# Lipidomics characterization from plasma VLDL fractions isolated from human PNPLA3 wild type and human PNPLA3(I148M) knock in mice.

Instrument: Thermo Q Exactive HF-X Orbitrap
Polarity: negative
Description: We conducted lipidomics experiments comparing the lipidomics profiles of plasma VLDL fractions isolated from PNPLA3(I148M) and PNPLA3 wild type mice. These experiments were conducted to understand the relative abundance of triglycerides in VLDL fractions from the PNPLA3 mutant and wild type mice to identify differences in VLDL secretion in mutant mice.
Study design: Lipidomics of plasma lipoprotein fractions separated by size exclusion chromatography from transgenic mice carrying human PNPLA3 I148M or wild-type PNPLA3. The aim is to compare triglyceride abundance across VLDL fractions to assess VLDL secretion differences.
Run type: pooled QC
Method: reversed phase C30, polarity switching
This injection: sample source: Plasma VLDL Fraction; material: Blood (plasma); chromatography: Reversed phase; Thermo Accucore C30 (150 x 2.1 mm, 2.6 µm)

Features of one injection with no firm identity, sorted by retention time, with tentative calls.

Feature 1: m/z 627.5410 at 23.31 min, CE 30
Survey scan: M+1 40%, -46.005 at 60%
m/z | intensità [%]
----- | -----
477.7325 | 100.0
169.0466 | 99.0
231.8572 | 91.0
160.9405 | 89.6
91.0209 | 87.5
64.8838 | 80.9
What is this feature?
Likely inorganic or metal-containing ion. Estimated probability 0.65.

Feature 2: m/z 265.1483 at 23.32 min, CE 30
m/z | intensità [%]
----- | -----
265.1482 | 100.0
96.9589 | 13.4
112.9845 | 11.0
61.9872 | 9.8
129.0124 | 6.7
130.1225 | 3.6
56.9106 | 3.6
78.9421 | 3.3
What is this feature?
The ion is C12H25O4S-. The spectrum may be mixed.

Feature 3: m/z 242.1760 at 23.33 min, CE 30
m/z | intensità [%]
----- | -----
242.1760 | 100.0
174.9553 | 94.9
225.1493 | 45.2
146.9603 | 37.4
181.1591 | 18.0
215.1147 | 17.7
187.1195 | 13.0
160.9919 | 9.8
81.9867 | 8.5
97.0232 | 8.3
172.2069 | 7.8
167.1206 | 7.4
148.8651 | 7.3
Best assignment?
Precursor loses NH3 to 225.1493. Best ion formula, uncertain: C13H24NO3-. This spectrum alone may not be enough to confirm it.

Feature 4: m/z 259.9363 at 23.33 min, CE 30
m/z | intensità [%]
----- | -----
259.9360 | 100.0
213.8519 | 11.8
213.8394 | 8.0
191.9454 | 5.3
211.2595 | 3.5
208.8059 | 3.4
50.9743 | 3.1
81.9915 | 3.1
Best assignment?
Likely inorganic or metal-containing ion. Estimated probability 0.65.

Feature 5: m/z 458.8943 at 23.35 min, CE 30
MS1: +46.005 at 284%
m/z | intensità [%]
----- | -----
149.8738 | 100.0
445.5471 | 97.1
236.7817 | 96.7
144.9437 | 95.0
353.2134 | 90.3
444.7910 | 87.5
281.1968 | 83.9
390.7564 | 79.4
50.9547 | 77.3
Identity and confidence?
Likely inorganic or metal-containing ion. Estimated probability 0.65.

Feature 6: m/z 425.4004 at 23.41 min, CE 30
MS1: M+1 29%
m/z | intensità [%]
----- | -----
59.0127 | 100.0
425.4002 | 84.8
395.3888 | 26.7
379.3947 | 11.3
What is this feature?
Precursor loses CH2O to 395.3888, CH2O2 to 379.3947. The ion is C27H53O3-.

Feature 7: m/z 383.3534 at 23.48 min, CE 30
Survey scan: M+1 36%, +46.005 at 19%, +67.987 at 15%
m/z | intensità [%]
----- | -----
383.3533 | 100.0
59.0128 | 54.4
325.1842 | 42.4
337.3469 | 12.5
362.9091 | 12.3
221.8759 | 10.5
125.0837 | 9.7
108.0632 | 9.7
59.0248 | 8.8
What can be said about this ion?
Precursor loses CH2O2 to 337.3469. The ion is C24H47O3-.

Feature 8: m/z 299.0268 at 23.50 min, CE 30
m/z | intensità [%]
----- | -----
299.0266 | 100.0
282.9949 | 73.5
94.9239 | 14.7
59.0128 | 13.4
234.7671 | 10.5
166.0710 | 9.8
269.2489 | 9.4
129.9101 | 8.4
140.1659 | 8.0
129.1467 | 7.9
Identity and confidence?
Tentative formulas, best first: C9H7N4O8- 0.19. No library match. The spectrum may be mixed.
